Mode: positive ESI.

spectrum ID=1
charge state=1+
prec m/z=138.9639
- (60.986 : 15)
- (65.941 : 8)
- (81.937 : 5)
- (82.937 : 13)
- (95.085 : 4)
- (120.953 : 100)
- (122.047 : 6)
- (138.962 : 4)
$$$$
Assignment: Reads as inorganic or metal-containing ion. (p = 0.80).

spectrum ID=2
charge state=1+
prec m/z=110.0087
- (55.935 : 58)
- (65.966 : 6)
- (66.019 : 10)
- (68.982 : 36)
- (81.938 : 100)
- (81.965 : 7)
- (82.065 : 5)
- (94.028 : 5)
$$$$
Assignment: Reads as inorganic or metal-containing ion. (p = 0.80).

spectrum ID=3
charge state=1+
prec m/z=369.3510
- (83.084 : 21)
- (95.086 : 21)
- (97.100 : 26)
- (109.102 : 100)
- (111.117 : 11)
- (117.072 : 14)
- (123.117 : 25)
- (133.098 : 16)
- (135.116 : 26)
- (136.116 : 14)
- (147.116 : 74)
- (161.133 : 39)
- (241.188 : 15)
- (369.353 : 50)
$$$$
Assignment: Fragments with one fitting formula: 147.116 C11H15+, 135.116 C10H15+, 123.117 C9H15+, 111.117 C8H15+, 109.102 C8H13+, 97.100 C7H13+, 95.086 C7H11+, 83.084 C6H11+. No confident formula. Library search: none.

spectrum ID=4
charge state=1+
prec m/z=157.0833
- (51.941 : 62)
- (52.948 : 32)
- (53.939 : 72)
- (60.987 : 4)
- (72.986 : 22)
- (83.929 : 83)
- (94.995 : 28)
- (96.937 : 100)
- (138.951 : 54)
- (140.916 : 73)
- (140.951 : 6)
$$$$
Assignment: Reads as inorganic or metal-containing ion. (p = 0.80).

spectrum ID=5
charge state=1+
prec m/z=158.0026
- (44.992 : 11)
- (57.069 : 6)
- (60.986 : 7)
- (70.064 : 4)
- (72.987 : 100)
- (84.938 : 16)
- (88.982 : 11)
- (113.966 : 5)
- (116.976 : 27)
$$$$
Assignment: Reads as inorganic or metal-containing ion. (p = 0.80).

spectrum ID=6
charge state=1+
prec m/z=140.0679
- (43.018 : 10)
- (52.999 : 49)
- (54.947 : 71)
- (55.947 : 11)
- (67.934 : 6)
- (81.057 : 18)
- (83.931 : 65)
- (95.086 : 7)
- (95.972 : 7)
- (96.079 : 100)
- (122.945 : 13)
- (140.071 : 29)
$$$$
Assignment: Ion formula probably C5H11NNaO2+. This spectrum alone may not be enough to confirm it. (p = 0.67).
Annotated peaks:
- 43.018 = C2H3O+ loss of C3H8NNaO
- 52.999 = CH2NaO+ loss of C4H9NO
- 96.079 = C4H11NNa+ loss of CO2

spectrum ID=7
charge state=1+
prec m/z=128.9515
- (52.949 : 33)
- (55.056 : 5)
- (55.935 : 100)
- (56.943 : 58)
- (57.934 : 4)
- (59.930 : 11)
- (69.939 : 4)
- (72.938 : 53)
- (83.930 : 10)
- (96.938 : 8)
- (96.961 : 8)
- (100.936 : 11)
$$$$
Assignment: Reads as inorganic or metal-containing ion. (p = 0.80).

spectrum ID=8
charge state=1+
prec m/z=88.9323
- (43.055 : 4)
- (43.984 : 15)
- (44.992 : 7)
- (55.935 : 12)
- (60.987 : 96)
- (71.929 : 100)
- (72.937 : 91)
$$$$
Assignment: Reads as inorganic or metal-containing ion. (p = 0.80).

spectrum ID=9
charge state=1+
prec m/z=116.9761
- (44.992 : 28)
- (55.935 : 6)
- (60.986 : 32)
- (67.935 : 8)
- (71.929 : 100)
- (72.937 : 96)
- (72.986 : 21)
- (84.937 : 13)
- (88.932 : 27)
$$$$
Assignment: Reads as inorganic or metal-containing ion. (p = 0.80).

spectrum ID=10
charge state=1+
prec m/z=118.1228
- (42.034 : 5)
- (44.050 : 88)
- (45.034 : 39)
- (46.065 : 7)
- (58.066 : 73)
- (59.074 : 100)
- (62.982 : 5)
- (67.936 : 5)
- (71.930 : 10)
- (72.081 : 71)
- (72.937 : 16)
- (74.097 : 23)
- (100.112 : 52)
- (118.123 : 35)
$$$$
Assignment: [M+H]+ of C6H15NO, probably N,N-Diethylethanolamine, CCN(CC)CCO. Class: Organonitrogen compounds. (p = 0.79).
Structure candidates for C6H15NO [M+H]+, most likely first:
- N,N-Diethylethanolamine, CCN(CC)CCO, p=0.79
- something else, p=0.21
Annotated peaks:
- 42.034 = C2H4N+ loss of C4H12O
- 44.050 = C2H6N+ loss of C4H10O
- 45.034 = C2H5O+ loss of C4H11N
- 46.065 = C2H8N+ loss of C4H8O
- 58.066 = C3H8N+ loss of C3H8O
- 72.081 = C4H10N+ loss of C2H6O
- 74.097 = C4H12N+ loss of C2H4O
- 100.112 = C6H14N+ loss of H2O
- 118.123 = C6H16NO+ precursor

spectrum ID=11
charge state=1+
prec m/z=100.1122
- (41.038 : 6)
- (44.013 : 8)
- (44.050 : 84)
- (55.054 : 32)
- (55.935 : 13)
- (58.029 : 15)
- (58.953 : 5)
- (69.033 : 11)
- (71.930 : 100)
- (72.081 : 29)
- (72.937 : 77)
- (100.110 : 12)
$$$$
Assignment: Likely formula C6H13N ([M+H]+, ion C6H14N+). Some main peaks are unassigned, so the spectrum may be mixed.

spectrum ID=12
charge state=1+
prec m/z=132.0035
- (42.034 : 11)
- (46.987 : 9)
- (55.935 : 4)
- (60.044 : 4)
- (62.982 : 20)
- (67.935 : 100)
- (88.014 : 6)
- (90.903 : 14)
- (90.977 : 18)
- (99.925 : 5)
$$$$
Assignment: Reads as inorganic or metal-containing ion. (p = 0.80).

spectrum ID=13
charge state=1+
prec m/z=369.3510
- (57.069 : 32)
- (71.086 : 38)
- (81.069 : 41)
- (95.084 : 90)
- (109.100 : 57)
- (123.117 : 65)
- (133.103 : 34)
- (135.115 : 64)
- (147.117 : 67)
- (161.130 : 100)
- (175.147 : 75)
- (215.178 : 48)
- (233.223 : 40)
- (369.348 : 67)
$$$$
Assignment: Fragments with one fitting formula: 147.117 C11H15+, 123.117 C9H15+, 81.069 C6H9+, 71.086 C5H11+, 57.069 C4H9+. No confident formula. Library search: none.

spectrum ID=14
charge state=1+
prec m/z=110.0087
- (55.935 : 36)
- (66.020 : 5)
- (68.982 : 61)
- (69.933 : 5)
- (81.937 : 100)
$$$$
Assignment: Reads as inorganic or metal-containing ion. (p = 0.80).

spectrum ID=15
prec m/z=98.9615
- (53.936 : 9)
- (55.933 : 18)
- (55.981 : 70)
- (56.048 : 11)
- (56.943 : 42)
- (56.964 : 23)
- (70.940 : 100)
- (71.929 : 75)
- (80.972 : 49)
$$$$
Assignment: Reads as inorganic or metal-containing ion. (p = 0.80).

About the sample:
Organism or sample type: Homo sapiens
Mass spectrometer: 6545 Q-TOF LC/MS
Title: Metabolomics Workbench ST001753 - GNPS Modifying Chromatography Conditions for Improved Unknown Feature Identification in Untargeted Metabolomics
Tags: GNPS
